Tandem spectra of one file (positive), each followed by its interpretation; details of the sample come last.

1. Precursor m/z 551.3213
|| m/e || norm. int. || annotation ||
|| 551.3235 || 1000 || precursor ||
|| 449.2538 || 89 ||  ||
|| 477.2514 || 80 || C24H38NaO8+ (loss of C4H10O) ||
|| 495.2621 || 62 || C24H40NaO9+ (loss of C4H8) ||
|| 451.2694 || 59 ||  ||
|| 338.1101 || 42 ||  ||
|| 549.2949 || 28 ||  ||
|| 450.2501 || 26 ||  ||
|| 89.0604 || 26 || C4H9O2+ ||
|| 415.1949 || 18 ||  ||
Interpretation: Likely formula C28H48O9 ([M+Na]+, ion C28H48NaO9+). This ion alone may not settle the call. Estimated probability 0.72. Eluted at 506 s.

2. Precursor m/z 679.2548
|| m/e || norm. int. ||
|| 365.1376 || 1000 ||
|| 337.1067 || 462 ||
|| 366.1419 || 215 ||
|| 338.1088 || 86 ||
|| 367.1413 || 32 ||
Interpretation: Ranked ion formulas (unconfirmed): C40H39O10+ (score 0.19, explains 92%). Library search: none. Eluted at 517 s.

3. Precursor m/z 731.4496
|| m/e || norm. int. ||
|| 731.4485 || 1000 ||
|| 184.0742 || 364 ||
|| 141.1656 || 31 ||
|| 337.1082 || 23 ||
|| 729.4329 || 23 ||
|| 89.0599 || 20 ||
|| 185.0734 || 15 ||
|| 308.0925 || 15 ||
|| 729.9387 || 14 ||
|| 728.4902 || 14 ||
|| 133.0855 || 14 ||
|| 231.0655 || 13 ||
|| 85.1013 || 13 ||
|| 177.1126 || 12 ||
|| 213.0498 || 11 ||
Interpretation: Low-mass fragments fit 141.1656 C10H21+, 89.0599 C4H9O2+. No formula scored well. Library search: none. Eluted at 518 s.

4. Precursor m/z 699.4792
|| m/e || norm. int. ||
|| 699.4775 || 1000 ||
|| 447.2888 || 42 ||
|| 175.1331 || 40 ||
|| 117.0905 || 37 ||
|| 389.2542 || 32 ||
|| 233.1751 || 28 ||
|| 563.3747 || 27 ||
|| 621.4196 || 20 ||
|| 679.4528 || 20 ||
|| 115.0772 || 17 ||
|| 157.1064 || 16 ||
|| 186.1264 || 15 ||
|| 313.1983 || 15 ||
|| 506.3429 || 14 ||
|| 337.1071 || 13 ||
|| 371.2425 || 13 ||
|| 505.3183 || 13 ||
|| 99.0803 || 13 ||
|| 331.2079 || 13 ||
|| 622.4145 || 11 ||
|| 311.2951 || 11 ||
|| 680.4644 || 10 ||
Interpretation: Tentatively the lipid PC 30:4 (C38H68NO8P, [M+H]+). What was isolated is the M+1 isotope of that ion. Estimated probability 0.51. Eluted at 540 s.

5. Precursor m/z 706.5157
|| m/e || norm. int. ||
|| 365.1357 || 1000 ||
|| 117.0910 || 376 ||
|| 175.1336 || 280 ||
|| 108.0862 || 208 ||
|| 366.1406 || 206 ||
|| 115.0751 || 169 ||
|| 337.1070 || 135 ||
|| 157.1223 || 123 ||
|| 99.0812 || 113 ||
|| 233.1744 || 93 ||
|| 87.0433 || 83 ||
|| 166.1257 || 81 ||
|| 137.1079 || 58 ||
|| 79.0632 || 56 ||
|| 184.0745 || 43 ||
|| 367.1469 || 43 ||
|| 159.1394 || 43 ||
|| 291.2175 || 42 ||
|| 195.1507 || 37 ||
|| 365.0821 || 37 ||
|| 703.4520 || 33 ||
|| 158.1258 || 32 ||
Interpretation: Low-mass fragments fit 137.1079 C8H13N2+, 87.0433 C4H7O2+. No formula scored well. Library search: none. Eluted at 555 s.

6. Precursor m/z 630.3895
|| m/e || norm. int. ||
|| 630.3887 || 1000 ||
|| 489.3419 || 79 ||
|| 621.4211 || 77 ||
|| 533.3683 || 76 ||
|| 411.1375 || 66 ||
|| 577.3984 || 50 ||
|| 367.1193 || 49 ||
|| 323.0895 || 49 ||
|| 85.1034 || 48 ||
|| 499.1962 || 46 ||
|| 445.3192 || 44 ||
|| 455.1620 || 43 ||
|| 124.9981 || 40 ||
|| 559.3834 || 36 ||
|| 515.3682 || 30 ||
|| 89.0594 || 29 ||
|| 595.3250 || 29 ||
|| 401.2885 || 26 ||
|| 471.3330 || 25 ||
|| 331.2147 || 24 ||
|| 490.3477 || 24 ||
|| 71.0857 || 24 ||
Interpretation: Low-mass fragments fit 89.0594 C4H9O2+, 71.0857 C5H11+. No formula scored well. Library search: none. Eluted at 504 s.

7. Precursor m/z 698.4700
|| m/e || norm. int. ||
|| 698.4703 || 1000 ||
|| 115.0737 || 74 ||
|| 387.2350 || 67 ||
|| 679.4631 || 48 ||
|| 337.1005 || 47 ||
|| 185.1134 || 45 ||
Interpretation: Best ion formula, uncertain: C38H69NO8P+. This scan alone may not settle the call. Eluted at 548 s.

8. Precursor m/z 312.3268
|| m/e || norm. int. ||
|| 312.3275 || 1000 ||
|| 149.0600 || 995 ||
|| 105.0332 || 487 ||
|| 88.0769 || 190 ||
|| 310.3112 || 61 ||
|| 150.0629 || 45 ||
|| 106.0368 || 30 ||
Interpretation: Composition C20H42NO+; not identified further. This scan alone may not settle the call. Eluted at 533 s.

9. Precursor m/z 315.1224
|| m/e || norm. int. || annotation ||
|| 149.0597 || 1000 || C9H9O2+ ||
|| 105.0330 || 360 || C7H5O+ ||
|| 150.0632 || 114 ||  ||
|| 313.3285 || 30 ||  ||
|| 312.3266 || 23 ||  ||
Interpretation: [M+H]+ of C18H18O5; probably Diethylene glycol dibenzoate, O=C(OCCOCCOC(=O)c1ccccc1)c1ccccc1 or a near isomer. Estimated probability 0.89. Eluted at 546 s.
Chance of each structure for C18H18O5 [M+H]+: Diethylene glycol dibenzoate, O=C(OCCOCCOC(=O)c1ccccc1)c1ccccc1 (0.42) | something else (0.58)

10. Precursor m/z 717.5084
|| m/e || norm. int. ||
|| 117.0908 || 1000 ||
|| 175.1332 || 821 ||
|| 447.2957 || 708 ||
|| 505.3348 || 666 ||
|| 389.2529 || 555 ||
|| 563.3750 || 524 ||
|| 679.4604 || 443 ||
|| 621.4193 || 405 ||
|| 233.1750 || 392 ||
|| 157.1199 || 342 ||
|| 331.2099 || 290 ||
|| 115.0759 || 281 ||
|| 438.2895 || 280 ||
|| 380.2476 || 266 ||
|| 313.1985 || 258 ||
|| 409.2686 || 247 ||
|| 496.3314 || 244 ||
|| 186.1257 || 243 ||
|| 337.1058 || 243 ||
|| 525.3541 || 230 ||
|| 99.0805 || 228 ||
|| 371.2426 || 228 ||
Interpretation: Ranked ion formulas (unconfirmed): C39H74O9P+ (score 0.41, explains 90%). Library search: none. Eluted at 554 s.

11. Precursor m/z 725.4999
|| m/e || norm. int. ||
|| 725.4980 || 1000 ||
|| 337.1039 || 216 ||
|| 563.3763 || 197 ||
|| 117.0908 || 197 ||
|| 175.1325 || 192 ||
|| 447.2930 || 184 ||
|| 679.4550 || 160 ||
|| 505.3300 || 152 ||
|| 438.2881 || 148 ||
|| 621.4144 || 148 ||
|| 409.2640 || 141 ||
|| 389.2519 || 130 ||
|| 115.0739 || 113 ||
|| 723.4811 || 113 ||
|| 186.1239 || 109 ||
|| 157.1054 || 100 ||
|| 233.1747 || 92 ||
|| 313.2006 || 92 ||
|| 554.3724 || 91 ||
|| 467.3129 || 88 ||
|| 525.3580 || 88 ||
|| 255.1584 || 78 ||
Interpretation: Losses from the precursor: C2H6O to 679.4550. No formula scored well. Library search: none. Eluted at 555 s.

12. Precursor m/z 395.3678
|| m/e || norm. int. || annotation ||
|| 145.1019 || 1000 || C11H13+ ||
|| 159.1163 || 804 || C12H15+ ||
|| 395.3672 || 768 || precursor ||
|| 147.1171 || 683 || C11H15+ ||
|| 133.1010 || 468 || C10H13+ ||
|| 95.0846 || 379 || C7H11+ ||
|| 105.0697 || 370 || C8H9+ ||
|| 109.1015 || 332 || C8H13+ ||
|| 157.1019 || 297 || C12H13+ ||
|| 81.0701 || 290 || C6H9+ ||
|| 173.1332 || 281 || C13H17+ ||
|| 131.0847 || 267 || C10H11+ ||
|| 161.1341 || 220 || C12H17+ ||
|| 107.0863 || 208 || C8H11+ ||
|| 117.0694 || 202 || C9H9+ ||
|| 121.1010 || 201 || C9H13+ ||
|| 199.1476 || 187 || C15H19+ ||
|| 119.0847 || 182 || C9H11+ ||
|| 213.1653 || 180 || C16H21+ ||
|| 91.0530 || 164 || C7H7+ ||
|| 241.1948 || 164 || C18H25+ ||
|| 135.1165 || 162 || C10H15+ ||
Interpretation: Best ion formula, uncertain: C29H47+. Class: Steroids and steroid derivatives. Estimated probability 0.88. Eluted at 556 s.
Chance of each structure: Ikshusterol, CCC(CCC(C)C1CCC2C3C(O)C=C4CC(O)CCC4(C)C3CCC12C)C(C)C as [M+H-2H2O]+ (0.19) | Stigmast-4-ene-3,6-diol, CCC(CCC(C)C1CCC2C3CC(O)C4=CC(O)CCC4(C)C3CCC12C)C(C)C as [M+H-2H2O]+ (0.04) | CCC(CCC(C)C1CCC2C3C=CC4=CC=CCC4(C)C3CCC12C)C(C)C as [M+H]+ (0.04) | something else (0.73)

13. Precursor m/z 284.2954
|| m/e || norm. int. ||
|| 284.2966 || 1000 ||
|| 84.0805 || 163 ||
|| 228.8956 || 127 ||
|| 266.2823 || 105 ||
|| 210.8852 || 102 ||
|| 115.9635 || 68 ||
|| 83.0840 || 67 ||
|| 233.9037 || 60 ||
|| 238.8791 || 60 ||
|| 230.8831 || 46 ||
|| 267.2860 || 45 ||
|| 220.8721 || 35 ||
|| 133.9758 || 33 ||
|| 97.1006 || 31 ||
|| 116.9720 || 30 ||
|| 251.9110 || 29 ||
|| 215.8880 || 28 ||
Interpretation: Likely formula C18H37NO ([M+H]+, ion C18H38NO+). Eluted at 561 s.

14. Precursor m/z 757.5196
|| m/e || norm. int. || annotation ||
|| 757.5200 || 1000 || precursor ||
|| 184.0734 || 236 ||  ||
|| 389.2533 || 64 || C17H39N2NaO4P+ ||
|| 117.0908 || 47 || C6H13O2+ ||
|| 447.2943 || 46 || C20H45N2NaO5P+ ||
|| 505.3365 || 37 ||  ||
|| 563.3776 || 35 ||  ||
|| 115.0752 || 27 || C6H11O2+ ||
|| 186.1240 || 27 ||  ||
|| 621.4178 || 26 ||  ||
|| 737.5102 || 26 ||  ||
|| 233.1733 || 26 ||  ||
|| 175.1338 || 24 || C9H19O3+ ||
|| 331.2089 || 20 ||  ||
|| 679.4636 || 19 ||  ||
|| 185.0756 || 18 ||  ||
|| 313.2032 || 15 ||  ||
|| 445.2318 || 14 ||  ||
|| 448.2969 || 14 ||  ||
|| 99.0788 || 14 ||  ||
|| 337.1015 || 13 ||  ||
|| 157.1061 || 12 ||  ||
Interpretation: Best ion formula, uncertain: C42H75N2NaO6P+. This ion alone may not settle the call. Estimated probability 0.77. Eluted at 566 s.

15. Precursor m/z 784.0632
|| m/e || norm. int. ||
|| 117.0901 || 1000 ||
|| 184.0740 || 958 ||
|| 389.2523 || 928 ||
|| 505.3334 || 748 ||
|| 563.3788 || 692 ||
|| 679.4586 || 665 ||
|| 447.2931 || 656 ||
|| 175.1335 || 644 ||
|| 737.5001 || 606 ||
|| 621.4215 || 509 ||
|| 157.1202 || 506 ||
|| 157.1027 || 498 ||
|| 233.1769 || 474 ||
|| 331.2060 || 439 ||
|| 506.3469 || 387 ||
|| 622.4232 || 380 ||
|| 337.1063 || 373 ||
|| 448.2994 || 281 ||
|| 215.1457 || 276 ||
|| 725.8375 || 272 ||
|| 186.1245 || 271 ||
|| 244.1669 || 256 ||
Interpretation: No formula scored well. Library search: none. Eluted at 579 s.

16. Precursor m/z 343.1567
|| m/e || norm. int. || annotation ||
|| 163.0760 || 1000 || C10H11O2+ ||
|| 105.0334 || 955 || C7H5O+ ||
|| 164.0815 || 110 ||  ||
|| 341.2730 || 56 ||  ||
|| 77.0406 || 41 ||  ||
|| 163.0499 || 39 ||  ||
|| 178.9692 || 39 ||  ||
Interpretation: [M+H]+ of C20H22O5; best candidate, uncertain: Di(propylene glycol) dibenzoate, CC(COCC(C)OC(=O)c1ccccc1)OC(=O)c1ccccc1. Class: Benzene and substituted derivatives. Estimated probability 0.60. Eluted at 522 s.
Chance of each structure for C20H22O5 [M+H]+: Di(propylene glycol) dibenzoate, CC(COCC(C)OC(=O)c1ccccc1)OC(=O)c1ccccc1 (0.60) | 2-(2-benzoyloxypropoxy)propyl benzoate, CC(COC(=O)c1ccccc1)OCC(C)OC(=O)c1ccccc1 (0.11) | 3-(3-benzoyloxypropoxy)propyl benzoate, O=C(OCCCOCCCOC(=O)c1ccccc1)c1ccccc1 (0.10) | 2-(1-benzoyloxypropan-2-yloxy)propyl benzoate, CC(COC(=O)c1ccccc1)OC(C)COC(=O)c1ccccc1 (0.09) | something else (0.10)

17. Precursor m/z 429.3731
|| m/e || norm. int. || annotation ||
|| 429.3738 || 1000 || precursor ||
|| 411.3645 || 288 || C29H47O+ (loss of H2O) ||
|| 175.1120 || 163 || C12H15O+ ||
|| 159.1171 || 124 || C12H15+ ||
|| 412.3658 || 107 ||  ||
|| 95.0854 || 102 || C7H11+ ||
|| 393.3499 || 95 || C29H45+ (loss of 2 H2O) ||
|| 135.1174 || 91 || C10H15+ ||
|| 109.1009 || 77 || C8H13+ ||
|| 145.1012 || 62 || C11H13+ ||
|| 81.0702 || 60 || C6H9+ ||
|| 394.3521 || 57 ||  ||
|| 211.1491 || 57 || C16H19+ ||
|| 163.1110 || 56 || C11H15O+ ||
|| 147.1169 || 54 || C11H15+ ||
|| 157.1033 || 51 ||  ||
|| 173.1313 || 50 || C13H17+ ||
|| 149.1325 || 47 || C11H17+ ||
|| 107.0872 || 46 || C8H11+ ||
|| 271.2059 || 43 || C19H27O+ ||
|| 123.1168 || 43 || C9H15+ ||
|| 225.1649 || 41 || C17H21+ ||
Interpretation: [M+H]+ of C29H48O2; a weak lead is CCC(CCC(C)C1CCC2C3C(=O)C=C4CC(O)CCC4(C)C3CCC12C)C(C)C or something close to it. Class: Steroids and steroid derivatives. Estimated probability 0.50. Eluted at 566 s.
Chance of each structure for C29H48O2 [M+H]+: CCC(CCC(C)C1CCC2C3C(=O)C=C4CC(O)CCC4(C)C3CCC12C)C(C)C (0.24) | 6alpha-hydroxystigmast-4-en-3-one, CCC(CCC(C)C1CCC2C3CC(O)C4=CC(=O)CCC4(C)C3CCC12C)C(C)C (0.10) | CCC(CCC(C)C1CCC2C3C(C=O)=C4CC(O)CCC4(C)C3CCC12C)C(C)C (0.05) | something else (0.61)

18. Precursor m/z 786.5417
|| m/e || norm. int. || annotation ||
|| 786.5416 || 1000 || precursor ||
|| 505.3382 || 47 ||  ||
|| 184.0742 || 45 ||  ||
|| 447.2912 || 44 ||  ||
|| 389.2498 || 41 ||  ||
|| 621.4181 || 37 ||  ||
|| 175.1322 || 35 || C9H19O3+ ||
|| 117.0902 || 34 || C6H13O2+ ||
|| 186.1231 || 33 ||  ||
|| 737.5045 || 32 ||  ||
|| 563.3787 || 30 ||  ||
|| 679.4622 || 30 ||  ||
|| 157.1035 || 30 ||  ||
|| 331.2093 || 22 ||  ||
|| 564.3804 || 21 ||  ||
|| 233.1748 || 18 || C12H25O4+ ||
|| 680.4600 || 18 || C36H68NNaO7P+ ||
|| 157.1231 || 16 || C9H17O2+ ||
|| 313.2000 || 14 ||  ||
|| 244.1669 || 13 || C14H23NNaO+ ||
|| 506.3351 || 13 ||  ||
|| 99.0804 || 12 || C6H11O+ ||
Interpretation: Best ion formula, uncertain: C44H78NNaO7P+. This ion alone may not settle the call. Estimated probability 0.80. Eluted at 577 s.

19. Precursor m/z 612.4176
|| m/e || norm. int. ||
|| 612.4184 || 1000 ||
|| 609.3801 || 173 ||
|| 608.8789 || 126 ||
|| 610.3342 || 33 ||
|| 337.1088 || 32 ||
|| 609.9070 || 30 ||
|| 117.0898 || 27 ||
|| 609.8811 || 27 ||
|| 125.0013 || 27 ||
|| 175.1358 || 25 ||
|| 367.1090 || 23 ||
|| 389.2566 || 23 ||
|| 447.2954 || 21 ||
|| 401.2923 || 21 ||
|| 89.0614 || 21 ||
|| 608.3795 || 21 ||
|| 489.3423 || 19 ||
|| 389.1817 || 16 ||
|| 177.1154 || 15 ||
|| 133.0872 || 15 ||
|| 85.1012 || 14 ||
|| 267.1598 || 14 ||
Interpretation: Low-mass fragments fit 89.0614 C4H9O2+, 85.1012 C6H13+. No formula scored well. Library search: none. Eluted at 503 s.

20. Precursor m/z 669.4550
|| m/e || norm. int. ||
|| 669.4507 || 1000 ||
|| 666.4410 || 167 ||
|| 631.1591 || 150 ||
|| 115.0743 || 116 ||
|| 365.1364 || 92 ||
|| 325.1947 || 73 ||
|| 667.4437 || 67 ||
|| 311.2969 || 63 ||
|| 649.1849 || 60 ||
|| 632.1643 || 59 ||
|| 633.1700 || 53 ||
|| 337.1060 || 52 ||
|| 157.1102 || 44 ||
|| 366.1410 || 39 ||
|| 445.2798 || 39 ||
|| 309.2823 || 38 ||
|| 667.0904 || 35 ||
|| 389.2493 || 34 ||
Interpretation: Best ion formula, uncertain: C35H67NaO8P+. This ion alone may not settle the call. Eluted at 535 s.

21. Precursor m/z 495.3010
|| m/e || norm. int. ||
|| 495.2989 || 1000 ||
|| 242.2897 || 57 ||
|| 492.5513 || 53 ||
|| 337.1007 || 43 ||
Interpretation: Composition C29H45NaO3P+; not identified further. This ion alone may not settle the call. Eluted at 558 s.

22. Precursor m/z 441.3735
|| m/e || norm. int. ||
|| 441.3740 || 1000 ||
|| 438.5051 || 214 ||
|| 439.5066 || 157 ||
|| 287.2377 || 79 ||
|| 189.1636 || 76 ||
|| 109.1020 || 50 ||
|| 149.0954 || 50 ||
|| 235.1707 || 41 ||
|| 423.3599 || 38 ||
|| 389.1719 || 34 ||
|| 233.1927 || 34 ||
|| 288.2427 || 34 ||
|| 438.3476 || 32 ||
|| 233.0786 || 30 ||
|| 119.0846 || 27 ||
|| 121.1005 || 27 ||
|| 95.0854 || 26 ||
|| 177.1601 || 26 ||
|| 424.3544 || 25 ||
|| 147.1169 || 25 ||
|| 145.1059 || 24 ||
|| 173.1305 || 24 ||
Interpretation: Best ion formula, uncertain: C30H49O2+. Eluted at 535 s.

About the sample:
Organism: Homo sapiens
MS platform: maXis
Preparation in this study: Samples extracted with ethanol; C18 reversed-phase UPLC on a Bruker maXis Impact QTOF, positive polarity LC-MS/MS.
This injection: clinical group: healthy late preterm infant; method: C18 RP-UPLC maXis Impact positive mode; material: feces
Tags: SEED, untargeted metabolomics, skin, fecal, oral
